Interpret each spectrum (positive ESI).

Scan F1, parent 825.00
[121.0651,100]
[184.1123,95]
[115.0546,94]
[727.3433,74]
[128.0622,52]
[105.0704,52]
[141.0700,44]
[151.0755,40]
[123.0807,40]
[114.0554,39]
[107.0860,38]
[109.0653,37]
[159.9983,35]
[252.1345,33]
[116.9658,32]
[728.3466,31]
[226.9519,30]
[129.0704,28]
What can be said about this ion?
Low-mass fragments fit 141.0700 C11H9+, 123.0807 C8H11O+, 121.0651 C8H9O+, 115.0546 C9H7+, 114.0554 C5H8NO2+, 109.0653 C7H9O+, 107.0860 C8H11+, 105.0704 C8H9+. RT = 9.0 min

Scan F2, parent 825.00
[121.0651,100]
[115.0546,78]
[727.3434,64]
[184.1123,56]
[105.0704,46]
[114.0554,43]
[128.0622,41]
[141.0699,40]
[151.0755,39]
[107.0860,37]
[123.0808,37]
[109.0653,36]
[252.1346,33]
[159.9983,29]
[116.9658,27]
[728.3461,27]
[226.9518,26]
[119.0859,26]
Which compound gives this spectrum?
Low-mass fragments fit 141.0699 C11H9+, 123.0808 C8H11O+, 121.0651 C8H9O+, 115.0546 C9H7+, 114.0554 C5H8NO2+, 109.0653 C7H9O+, 107.0860 C8H11+, 105.0704 C8H9+. RT = 9.1 min

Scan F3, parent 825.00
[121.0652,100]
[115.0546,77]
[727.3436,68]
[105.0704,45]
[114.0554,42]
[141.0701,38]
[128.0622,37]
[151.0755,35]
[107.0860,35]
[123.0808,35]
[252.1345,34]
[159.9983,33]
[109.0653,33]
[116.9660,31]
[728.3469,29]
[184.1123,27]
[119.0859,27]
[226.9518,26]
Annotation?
Low-mass fragments fit 141.0701 C11H9+, 123.0808 C8H11O+, 121.0652 C8H9O+, 115.0546 C9H7+, 114.0554 C5H8NO2+, 109.0653 C7H9O+, 107.0860 C8H11+, 105.0704 C8H9+. RT = 9.1 min

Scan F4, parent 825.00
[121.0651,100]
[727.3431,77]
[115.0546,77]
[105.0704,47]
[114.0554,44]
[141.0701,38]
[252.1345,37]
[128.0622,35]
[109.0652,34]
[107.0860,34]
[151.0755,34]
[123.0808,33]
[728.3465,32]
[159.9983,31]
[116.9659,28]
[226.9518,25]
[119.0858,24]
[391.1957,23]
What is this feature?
Low-mass fragments fit 141.0701 C11H9+, 123.0808 C8H11O+, 121.0651 C8H9O+, 115.0546 C9H7+, 114.0554 C5H8NO2+, 109.0652 C7H9O+, 107.0860 C8H11+, 105.0704 C8H9+. RT = 9.1 min

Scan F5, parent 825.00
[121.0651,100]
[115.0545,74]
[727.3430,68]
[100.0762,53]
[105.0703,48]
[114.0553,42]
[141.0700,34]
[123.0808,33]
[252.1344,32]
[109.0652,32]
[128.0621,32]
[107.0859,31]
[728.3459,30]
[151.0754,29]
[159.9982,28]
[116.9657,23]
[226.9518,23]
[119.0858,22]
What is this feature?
Low-mass fragments fit 141.0700 C11H9+, 123.0808 C8H11O+, 121.0651 C8H9O+, 115.0545 C9H7+, 114.0553 C5H8NO2+, 109.0652 C7H9O+, 105.0703 C8H9+, 100.0762 C5H10NO+. RT = 9.1 min

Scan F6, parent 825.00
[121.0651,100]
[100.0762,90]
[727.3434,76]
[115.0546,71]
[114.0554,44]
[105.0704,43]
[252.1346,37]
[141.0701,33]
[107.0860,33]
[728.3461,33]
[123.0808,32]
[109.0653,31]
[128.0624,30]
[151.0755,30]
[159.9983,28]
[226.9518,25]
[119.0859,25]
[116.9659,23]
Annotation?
Low-mass fragments fit 141.0701 C11H9+, 123.0808 C8H11O+, 121.0651 C8H9O+, 115.0546 C9H7+, 114.0554 C5H8NO2+, 107.0860 C8H11+, 105.0704 C8H9+, 100.0762 C5H10NO+. RT = 9.1 min

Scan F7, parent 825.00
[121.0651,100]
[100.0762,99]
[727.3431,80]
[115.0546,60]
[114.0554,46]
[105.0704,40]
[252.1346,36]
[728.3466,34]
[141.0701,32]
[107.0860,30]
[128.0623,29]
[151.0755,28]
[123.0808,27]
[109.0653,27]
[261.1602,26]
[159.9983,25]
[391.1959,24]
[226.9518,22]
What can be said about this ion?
Low-mass fragments fit 141.0701 C11H9+, 123.0808 C8H11O+, 121.0651 C8H9O+, 115.0546 C9H7+, 114.0554 C5H8NO2+, 107.0860 C8H11+, 105.0704 C8H9+, 100.0762 C5H10NO+. RT = 9.1 min

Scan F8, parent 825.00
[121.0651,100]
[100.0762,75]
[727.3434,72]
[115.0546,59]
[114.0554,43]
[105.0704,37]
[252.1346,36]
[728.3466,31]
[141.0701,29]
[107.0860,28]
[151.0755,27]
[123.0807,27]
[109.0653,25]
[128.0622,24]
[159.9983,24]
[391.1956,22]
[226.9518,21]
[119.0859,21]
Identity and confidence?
Low-mass fragments fit 141.0701 C11H9+, 123.0807 C8H11O+, 121.0651 C8H9O+, 115.0546 C9H7+, 114.0554 C5H8NO2+, 107.0860 C8H11+, 105.0704 C8H9+, 100.0762 C5H10NO+. RT = 9.1 min

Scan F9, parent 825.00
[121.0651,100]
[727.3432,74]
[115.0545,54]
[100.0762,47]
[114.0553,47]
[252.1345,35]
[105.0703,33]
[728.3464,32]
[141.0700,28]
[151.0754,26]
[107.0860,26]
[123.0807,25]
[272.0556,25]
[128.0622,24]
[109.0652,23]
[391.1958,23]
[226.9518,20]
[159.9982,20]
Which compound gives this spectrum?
Low-mass fragments fit 141.0700 C11H9+, 123.0807 C8H11O+, 121.0651 C8H9O+, 115.0545 C9H7+, 114.0553 C5H8NO2+, 107.0860 C8H11+, 105.0703 C8H9+, 100.0762 C5H10NO+. RT = 9.1 min

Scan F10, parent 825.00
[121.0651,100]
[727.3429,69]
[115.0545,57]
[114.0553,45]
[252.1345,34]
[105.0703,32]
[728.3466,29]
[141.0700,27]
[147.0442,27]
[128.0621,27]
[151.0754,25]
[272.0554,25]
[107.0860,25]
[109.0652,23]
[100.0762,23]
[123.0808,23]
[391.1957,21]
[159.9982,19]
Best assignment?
Low-mass fragments fit 141.0700 C11H9+, 121.0651 C8H9O+, 115.0545 C9H7+, 114.0553 C5H8NO2+, 109.0652 C7H9O+, 107.0860 C8H11+, 105.0703 C8H9+, 100.0762 C5H10NO+. RT = 9.1 min

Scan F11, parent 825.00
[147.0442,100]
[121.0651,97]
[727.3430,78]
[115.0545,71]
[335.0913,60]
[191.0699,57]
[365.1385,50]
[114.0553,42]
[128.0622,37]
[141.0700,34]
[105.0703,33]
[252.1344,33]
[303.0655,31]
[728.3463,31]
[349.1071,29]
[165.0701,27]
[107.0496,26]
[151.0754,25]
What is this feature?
Low-mass fragments fit 141.0700 C11H9+, 121.0651 C8H9O+, 115.0545 C9H7+, 114.0553 C5H8NO2+, 107.0496 C7H7O+, 105.0703 C8H9+. RT = 9.1 min

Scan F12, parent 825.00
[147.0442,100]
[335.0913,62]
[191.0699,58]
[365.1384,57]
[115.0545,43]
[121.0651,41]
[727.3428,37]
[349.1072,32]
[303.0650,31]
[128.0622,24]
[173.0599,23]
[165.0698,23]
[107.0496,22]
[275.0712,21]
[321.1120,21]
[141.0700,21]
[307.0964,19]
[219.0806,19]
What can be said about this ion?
Low-mass fragments fit 141.0700 C11H9+, 121.0651 C8H9O+, 115.0545 C9H7+, 107.0496 C7H7O+. RT = 9.1 min

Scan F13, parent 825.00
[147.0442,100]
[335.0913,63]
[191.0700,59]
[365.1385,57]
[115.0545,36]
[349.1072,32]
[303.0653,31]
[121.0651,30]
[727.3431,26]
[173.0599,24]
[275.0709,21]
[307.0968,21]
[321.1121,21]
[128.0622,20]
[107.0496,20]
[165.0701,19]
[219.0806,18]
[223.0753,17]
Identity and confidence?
Low-mass fragments fit 121.0651 C8H9O+, 115.0545 C9H7+, 107.0496 C7H7O+. RT = 9.1 min

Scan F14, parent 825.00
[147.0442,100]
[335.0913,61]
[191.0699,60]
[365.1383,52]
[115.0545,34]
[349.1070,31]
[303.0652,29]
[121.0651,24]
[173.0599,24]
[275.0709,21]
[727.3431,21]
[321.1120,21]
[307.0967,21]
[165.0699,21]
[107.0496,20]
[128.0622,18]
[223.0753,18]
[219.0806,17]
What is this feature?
Low-mass fragments fit 121.0651 C8H9O+, 115.0545 C9H7+, 107.0496 C7H7O+. RT = 9.1 min

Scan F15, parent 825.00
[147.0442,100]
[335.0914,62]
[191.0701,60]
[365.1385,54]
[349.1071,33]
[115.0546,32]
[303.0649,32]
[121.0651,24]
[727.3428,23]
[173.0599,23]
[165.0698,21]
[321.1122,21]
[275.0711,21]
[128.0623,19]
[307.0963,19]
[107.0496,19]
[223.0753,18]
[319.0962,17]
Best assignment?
Low-mass fragments fit 121.0651 C8H9O+, 115.0546 C9H7+, 107.0496 C7H7O+. RT = 9.1 min

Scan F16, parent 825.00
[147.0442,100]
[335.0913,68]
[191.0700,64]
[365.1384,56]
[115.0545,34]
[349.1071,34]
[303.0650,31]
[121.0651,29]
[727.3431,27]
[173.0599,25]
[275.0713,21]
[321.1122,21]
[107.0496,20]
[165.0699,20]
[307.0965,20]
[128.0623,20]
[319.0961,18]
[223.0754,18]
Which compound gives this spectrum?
Low-mass fragments fit 121.0651 C8H9O+, 115.0545 C9H7+, 107.0496 C7H7O+. RT = 9.1 min

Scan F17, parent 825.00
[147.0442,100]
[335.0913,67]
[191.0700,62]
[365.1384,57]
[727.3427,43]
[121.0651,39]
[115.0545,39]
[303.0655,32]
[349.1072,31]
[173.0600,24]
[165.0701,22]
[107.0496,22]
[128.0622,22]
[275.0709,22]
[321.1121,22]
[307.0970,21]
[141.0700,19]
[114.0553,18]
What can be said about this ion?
Low-mass fragments fit 141.0700 C11H9+, 121.0651 C8H9O+, 115.0545 C9H7+, 114.0553 C5H8NO2+, 107.0496 C7H7O+. RT = 9.2 min

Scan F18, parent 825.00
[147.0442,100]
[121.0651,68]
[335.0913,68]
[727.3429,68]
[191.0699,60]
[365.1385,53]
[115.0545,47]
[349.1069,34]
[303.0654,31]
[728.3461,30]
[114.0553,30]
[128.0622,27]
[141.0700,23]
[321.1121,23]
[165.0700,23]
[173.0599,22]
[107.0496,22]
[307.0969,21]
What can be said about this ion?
Low-mass fragments fit 141.0700 C11H9+, 121.0651 C8H9O+, 115.0545 C9H7+, 114.0553 C5H8NO2+, 107.0496 C7H7O+. RT = 9.2 min

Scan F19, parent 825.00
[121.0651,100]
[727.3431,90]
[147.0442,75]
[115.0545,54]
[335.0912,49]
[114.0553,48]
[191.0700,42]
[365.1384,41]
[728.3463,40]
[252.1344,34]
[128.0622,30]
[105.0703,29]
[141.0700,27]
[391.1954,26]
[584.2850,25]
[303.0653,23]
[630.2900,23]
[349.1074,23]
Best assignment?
Low-mass fragments fit 141.0700 C11H9+, 121.0651 C8H9O+, 115.0545 C9H7+, 114.0553 C5H8NO2+, 105.0703 C8H9+. RT = 9.2 min

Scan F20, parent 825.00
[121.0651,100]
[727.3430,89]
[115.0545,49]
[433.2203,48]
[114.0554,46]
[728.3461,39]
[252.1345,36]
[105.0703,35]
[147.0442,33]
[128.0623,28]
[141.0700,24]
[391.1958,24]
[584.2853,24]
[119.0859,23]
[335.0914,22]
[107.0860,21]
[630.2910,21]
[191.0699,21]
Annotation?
Low-mass fragments fit 141.0700 C11H9+, 121.0651 C8H9O+, 119.0859 C9H11+, 115.0545 C9H7+, 114.0554 C5H8NO2+, 107.0860 C8H11+, 105.0703 C8H9+. RT = 9.2 min

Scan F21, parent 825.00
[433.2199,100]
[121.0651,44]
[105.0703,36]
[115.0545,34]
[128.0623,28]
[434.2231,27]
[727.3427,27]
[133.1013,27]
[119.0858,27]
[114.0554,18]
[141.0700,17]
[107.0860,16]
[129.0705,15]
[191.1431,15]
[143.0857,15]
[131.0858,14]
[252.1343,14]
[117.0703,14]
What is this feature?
Low-mass fragments fit 141.0700 C11H9+, 133.1013 C10H13+, 121.0651 C8H9O+, 119.0858 C9H11+, 115.0545 C9H7+, 114.0554 C5H8NO2+, 107.0860 C8H11+, 105.0703 C8H9+. RT = 9.2 min

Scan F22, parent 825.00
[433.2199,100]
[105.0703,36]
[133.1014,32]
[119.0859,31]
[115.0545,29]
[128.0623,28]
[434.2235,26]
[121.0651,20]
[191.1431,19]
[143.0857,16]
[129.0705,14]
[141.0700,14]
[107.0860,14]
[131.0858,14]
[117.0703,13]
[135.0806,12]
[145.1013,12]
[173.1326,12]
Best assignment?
Low-mass fragments fit 143.0857 C11H11+, 141.0700 C11H9+, 133.1014 C10H13+, 129.0705 C10H9+, 121.0651 C8H9O+, 119.0859 C9H11+, 115.0545 C9H7+, 105.0703 C8H9+. RT = 9.2 min

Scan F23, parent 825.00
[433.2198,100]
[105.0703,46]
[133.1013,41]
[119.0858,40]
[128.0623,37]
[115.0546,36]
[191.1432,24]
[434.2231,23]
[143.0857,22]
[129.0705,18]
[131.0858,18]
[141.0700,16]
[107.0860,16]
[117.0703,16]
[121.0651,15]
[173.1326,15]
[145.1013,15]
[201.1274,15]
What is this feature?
Low-mass fragments fit 143.0857 C11H11+, 141.0700 C11H9+, 133.1013 C10H13+, 131.0858 C10H11+, 129.0705 C10H9+, 119.0858 C9H11+, 115.0546 C9H7+, 105.0703 C8H9+. RT = 9.2 min

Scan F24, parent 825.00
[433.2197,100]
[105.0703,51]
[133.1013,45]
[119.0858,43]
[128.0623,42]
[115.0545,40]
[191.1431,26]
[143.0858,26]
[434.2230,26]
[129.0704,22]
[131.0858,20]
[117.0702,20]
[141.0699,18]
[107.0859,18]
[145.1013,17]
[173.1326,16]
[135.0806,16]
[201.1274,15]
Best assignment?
Low-mass fragments fit 143.0858 C11H11+, 133.1013 C10H13+, 131.0858 C10H11+, 129.0704 C10H9+, 119.0858 C9H11+, 117.0702 C9H9+, 115.0545 C9H7+, 105.0703 C8H9+. RT = 9.2 min

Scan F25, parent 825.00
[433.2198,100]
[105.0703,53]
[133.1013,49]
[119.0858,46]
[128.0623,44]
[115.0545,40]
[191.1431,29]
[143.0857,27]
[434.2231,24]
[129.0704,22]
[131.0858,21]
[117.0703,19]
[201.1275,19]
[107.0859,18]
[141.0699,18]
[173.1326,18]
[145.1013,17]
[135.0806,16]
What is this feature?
Low-mass fragments fit 143.0857 C11H11+, 133.1013 C10H13+, 131.0858 C10H11+, 129.0704 C10H9+, 119.0858 C9H11+, 117.0703 C9H9+, 115.0545 C9H7+, 105.0703 C8H9+. RT = 9.2 min

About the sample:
Acquired on: Q Exactive HF
Preparation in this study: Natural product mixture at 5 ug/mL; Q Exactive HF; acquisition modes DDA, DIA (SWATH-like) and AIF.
Dose: 5 ug/mL
Method: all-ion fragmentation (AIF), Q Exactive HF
Material: mixture of natural product standards
Run type: standard
Project: DDA, DIA and AIF comparison of a mixture of Natural Products.
